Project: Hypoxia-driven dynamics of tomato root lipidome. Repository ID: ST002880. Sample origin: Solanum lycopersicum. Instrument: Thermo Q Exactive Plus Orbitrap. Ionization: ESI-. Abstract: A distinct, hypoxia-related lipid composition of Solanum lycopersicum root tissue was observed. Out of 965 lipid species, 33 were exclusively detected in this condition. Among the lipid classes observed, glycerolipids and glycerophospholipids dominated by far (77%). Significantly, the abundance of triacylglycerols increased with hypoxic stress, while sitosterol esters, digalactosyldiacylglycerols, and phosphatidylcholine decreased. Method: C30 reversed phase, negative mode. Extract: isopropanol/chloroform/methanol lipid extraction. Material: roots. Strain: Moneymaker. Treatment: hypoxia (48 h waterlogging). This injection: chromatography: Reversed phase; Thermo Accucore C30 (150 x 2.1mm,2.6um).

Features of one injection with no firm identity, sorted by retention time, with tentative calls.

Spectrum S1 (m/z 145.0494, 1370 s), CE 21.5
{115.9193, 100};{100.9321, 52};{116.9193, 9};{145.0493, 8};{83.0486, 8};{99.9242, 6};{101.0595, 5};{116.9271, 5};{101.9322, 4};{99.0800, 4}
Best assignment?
Reads as inorganic or metal-containing ion. Confidence 0.80. The spectrum may be mixed.

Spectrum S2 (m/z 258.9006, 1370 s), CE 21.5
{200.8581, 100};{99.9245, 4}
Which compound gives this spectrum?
Reads as inorganic or metal-containing ion. Confidence 0.65.

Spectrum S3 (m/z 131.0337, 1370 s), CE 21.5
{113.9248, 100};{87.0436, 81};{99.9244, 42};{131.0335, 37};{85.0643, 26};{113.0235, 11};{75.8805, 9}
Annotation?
Precursor loses CO2 to 87.0436. No formula scored well. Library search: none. The spectrum may be mixed.

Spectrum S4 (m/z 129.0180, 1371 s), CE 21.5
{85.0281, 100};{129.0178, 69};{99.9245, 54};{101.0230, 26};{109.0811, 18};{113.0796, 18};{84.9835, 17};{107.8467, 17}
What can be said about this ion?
Reads as inorganic or metal-containing ion. This scan alone may not settle the call. Confidence 0.78. The spectrum may be mixed.

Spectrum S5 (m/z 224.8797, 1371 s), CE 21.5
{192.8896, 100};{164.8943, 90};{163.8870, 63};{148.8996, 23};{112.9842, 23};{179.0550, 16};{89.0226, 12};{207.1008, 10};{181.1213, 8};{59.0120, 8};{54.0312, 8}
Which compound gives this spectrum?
Reads as inorganic or metal-containing ion. Confidence 0.80.

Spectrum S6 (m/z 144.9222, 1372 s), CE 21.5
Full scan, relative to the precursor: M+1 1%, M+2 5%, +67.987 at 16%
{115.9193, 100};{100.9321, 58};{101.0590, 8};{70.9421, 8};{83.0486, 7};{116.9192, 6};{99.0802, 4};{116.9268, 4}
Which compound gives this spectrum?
Reads as inorganic or metal-containing ion. Confidence 0.80.

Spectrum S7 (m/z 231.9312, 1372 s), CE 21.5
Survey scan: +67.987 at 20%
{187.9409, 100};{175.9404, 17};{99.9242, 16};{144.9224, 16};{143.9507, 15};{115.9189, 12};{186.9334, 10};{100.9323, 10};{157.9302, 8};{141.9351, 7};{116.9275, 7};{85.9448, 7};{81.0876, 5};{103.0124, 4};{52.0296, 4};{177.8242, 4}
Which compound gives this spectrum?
Reads as inorganic or metal-containing ion. Confidence 0.80.

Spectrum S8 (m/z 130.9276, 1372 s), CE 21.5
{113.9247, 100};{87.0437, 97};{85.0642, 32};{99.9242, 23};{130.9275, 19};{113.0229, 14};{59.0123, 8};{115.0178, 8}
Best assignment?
Reads as inorganic or metal-containing ion. Confidence 0.80. The spectrum may be mixed.

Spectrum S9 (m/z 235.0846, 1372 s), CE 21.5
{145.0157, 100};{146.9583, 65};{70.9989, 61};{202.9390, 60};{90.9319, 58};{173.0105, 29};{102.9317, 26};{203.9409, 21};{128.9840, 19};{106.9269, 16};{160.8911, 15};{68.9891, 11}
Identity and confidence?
Reads as inorganic or metal-containing ion. This scan alone may not settle the call. Confidence 0.78.

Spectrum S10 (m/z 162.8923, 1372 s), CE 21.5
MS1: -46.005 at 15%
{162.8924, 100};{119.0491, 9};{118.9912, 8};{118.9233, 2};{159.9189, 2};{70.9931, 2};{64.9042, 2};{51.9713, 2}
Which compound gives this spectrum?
Reads as inorganic or metal-containing ion. This scan alone may not settle the call. Confidence 0.78.

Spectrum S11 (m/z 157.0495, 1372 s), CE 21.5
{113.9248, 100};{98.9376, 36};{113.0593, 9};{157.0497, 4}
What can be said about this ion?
Reads as inorganic or metal-containing ion. Confidence 0.80. The spectrum may be mixed.

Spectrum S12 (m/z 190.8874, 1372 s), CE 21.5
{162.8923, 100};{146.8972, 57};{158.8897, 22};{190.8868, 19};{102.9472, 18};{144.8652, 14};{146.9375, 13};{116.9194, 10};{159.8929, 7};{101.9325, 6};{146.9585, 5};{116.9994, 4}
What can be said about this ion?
Reads as inorganic or metal-containing ion. Confidence 0.80. The spectrum may be mixed.

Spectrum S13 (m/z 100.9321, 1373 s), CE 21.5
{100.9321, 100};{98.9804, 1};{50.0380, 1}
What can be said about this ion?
Reads as inorganic or metal-containing ion. This scan alone may not settle the call. Confidence 0.78.

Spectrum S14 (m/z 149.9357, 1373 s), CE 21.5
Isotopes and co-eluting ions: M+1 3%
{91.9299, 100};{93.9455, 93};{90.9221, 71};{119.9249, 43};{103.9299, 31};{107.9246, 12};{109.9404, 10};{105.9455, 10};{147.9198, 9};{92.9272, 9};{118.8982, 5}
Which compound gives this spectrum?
Reads as inorganic or metal-containing ion. Confidence 0.80.

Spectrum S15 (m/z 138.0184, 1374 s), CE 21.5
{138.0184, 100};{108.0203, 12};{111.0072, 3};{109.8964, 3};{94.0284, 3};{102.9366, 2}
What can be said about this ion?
Reads as inorganic or metal-containing ion. This scan alone may not settle the call. Confidence 0.78.

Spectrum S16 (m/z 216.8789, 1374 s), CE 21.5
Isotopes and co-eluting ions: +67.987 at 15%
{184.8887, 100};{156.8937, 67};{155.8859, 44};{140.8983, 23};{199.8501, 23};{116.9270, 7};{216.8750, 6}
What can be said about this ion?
Reads as inorganic or metal-containing ion. Confidence 0.80.

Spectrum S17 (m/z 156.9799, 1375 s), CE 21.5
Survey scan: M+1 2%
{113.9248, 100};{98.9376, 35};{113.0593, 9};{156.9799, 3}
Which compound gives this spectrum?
Reads as inorganic or metal-containing ion. Confidence 0.80.

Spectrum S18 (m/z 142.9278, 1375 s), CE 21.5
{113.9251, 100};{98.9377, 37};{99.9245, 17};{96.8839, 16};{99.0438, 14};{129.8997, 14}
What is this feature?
Reads as inorganic or metal-containing ion. Confidence 0.80. The spectrum may be mixed.

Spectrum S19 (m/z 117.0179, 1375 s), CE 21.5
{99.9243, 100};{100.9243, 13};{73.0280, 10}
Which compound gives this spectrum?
Reads as inorganic or metal-containing ion. Confidence 0.80. The spectrum may be mixed.

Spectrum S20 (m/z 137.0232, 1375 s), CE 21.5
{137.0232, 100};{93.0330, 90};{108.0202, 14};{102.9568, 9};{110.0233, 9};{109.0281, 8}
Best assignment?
Precursor loses CO2 to 93.0330. No formula scored well. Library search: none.

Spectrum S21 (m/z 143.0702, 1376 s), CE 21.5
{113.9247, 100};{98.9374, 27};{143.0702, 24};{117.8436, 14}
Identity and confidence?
Reads as inorganic or metal-containing ion. This scan alone may not settle the call. Confidence 0.78. The spectrum may be mixed.

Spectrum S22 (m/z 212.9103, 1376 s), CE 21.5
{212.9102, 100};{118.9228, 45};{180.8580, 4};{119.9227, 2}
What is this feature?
Reads as inorganic or metal-containing ion. Confidence 0.80.

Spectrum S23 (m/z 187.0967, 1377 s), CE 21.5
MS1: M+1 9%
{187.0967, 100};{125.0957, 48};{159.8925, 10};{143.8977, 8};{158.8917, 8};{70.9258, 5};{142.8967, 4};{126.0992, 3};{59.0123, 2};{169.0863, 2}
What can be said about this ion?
Reads as inorganic or metal-containing ion. This scan alone may not settle the call. Confidence 0.78.

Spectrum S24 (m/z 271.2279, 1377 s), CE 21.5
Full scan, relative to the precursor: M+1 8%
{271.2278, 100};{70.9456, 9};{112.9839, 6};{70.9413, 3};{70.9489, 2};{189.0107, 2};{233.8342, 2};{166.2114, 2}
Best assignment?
Ion formula probably C16H31O3-.

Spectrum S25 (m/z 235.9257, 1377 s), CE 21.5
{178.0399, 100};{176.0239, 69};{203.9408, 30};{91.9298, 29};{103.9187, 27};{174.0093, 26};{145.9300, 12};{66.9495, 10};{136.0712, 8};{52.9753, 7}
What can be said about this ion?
Reads as inorganic or metal-containing ion. This scan alone may not settle the call. Confidence 0.78. The spectrum may be mixed.
